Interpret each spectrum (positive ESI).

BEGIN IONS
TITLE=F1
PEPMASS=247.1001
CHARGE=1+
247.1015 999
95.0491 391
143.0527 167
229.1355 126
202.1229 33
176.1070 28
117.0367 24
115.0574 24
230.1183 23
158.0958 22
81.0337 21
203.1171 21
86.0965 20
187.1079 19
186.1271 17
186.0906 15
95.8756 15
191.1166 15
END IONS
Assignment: Low-mass fragments fit 158.0958 C11H12N+, 95.0491 C6H7O+, 81.0337 C5H5O+. Formula: undetermined. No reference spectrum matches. Observed at 56 s.

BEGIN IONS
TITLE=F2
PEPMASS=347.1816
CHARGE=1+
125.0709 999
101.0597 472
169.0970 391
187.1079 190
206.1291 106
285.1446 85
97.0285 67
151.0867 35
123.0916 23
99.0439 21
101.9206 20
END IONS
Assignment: Tentative formulas, best first: C15H27N2O7+ 0.79. The first would be C15H26N2O7 as [M+H]+. Assuming C15H27N2O7+: fragment formulas: 285.1446 C13H21N2O5+, 187.1079 C8H15N2O3+, 169.0970 C8H13N2O2+, 125.0709 C6H9N2O+, 101.0597 C5H9O2+, 97.0285 C5H5O2+. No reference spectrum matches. Observed at 58 s.

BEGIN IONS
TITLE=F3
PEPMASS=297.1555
279.1448 999 C13H19N4O3+
297.1545 664 C13H21N4O4+ precursor
122.0712 479 C6H8N3+
123.0790 313 C6H9N3+•
249.1342 51 C12H17N4O2+
81.0449 51 C4H5N2+
END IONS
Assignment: Best ion formula, uncertain: C13H21N4O4+. Confidence 0.62. Observed at 60 s.
Possible structures for C13H20N4O4 [M+H]+ (probability): O=C(NC1CC(CO)C(O)C1O)C1CCn2cnnc2C1 (0.16) | other (0.84)

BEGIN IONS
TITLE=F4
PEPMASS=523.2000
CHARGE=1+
523.1993 999 C20H36NaO14+ precursor
377.1419 407 C14H26NaO10+
231.0845 118 C8H16NaO6+
83.1076 11
103.9495 11
END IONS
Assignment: Best ion formula, uncertain: C20H36NaO14+. Class: Organooxygen compounds. Confidence 0.90. Observed at 91 s.
Possible structures for C20H36O14 [M+Na]+ (probability): Galactoarabinan, COC1C(O)COC(OCC2OC(OC3C(O)C(C)OC(CO)C3O)C(O)C(OC)C2O)C1O (0.09) | COC1OC(CO)C(OC2OC(CO)C(O)C(O)C2OC2OC(C)C(O)C(O)C2O)C(O)C1C (0.08) | COC1OC(CO)C(O)C(OC2OC(CO)C(O)C(O)C2OC2OC(C)C(O)C(O)C2O)C1C (0.04) | COC1OC(CO)C(OC2OC(CO)C(O)C(O)C2O)C(OC2OC(C)C(O)C(O)C2O)C1C (0.04) | COC1OC(CO)C(O)C(OC2OC(CO)C(O)C(O)C2C)C1OC1OC(C)C(O)C(O)C1O (0.04) | other (0.71)

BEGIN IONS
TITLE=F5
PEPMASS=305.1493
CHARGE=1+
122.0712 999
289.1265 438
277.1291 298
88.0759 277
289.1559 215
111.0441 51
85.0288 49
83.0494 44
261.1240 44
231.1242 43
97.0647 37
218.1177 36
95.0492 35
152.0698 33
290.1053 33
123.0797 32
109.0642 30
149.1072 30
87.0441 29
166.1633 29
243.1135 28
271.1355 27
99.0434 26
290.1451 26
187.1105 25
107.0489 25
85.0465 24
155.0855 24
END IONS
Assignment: Low-mass fragments fit 122.0712 C6H8N3+, 111.0441 C6H7O2+, 88.0759 C4H10NO+. Formula: undetermined. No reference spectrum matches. Observed at 134 s.

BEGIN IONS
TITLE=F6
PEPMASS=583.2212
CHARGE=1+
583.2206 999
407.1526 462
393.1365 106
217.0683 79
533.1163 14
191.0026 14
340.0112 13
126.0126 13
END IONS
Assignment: Tentative formulas, best first: C22H40NaO16+ 0.44. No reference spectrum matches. Observed at 136 s.

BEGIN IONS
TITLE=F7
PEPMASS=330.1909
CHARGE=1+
110.0600 999 C6H8NO+
152.0709 697 C8H10NO2+
83.0492 453 C5H7O+
111.0439 393 C6H7O2+
128.0707 381 C6H10NO2+
82.0655 151 C5H8N+
277.1415 116
99.0439 115 C5H7O2+
170.0815 105 C8H12NO3+
124.0762 105 C7H10NO+
86.0601 93 C4H8NO+
277.1063 88
275.9687 85
138.0553 84 C7H8NO2+
295.1152 79
95.0490 75 C6H7O+
88.8863 65
END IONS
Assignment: Best ion formula, uncertain: C16H28NO6+. Confidence 0.66. Observed at 138 s.

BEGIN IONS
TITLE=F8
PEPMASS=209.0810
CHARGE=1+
191.0701 999 C11H11O3+
117.0698 283 C9H9+
209.0791 199 C11H13O4+ precursor
91.0543 160 C7H7+
81.0337 155 C5H5O+
191.1180 143
115.0542 135 C9H7+
121.0648 122 C8H9O+
107.0492 84 C7H7O+
79.0544 79 C6H7+
163.0391 76 C9H7O3+
163.0753 72 C10H11O2+
123.0440 69 C7H7O2+
161.0598 67 C10H9O2+
110.0364 62
95.0491 60 C6H7O+
93.0699 55 C7H9+
135.0802 55 C9H11O+
177.1019 44
145.0644 39
147.0919 39
105.0700 36
109.0648 35
133.0647 35
135.0440 31
110.0601 30
149.0960 30
165.1024 28
END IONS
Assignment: Best ion formula, uncertain: C11H13O4+. The call may need more than this one scan. Confidence 0.67. Observed at 138 s.

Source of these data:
Source given for the study: environmental samples
MS platform: Q Exactive
Preparation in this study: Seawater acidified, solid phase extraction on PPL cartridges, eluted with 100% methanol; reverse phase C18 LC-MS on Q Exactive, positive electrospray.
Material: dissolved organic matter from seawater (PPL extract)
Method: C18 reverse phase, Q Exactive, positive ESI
Extract: solid phase extraction (PPL), methanol
Title: Lab ETNP 2017 and 2018
Keywords: DOM, marine metabolomes
